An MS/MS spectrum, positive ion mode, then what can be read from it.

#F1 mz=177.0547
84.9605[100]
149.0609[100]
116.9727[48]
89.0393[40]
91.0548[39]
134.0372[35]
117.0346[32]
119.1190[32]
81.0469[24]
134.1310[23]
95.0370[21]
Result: Ion formula C10H9O3+; adduct and structure open. Much of the strong signal is not assigned to this ion. Retention 4.1 min.

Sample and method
Mass spectrometer: Thermo Fusion
Run type: standard
Material: metabolite standards
Project: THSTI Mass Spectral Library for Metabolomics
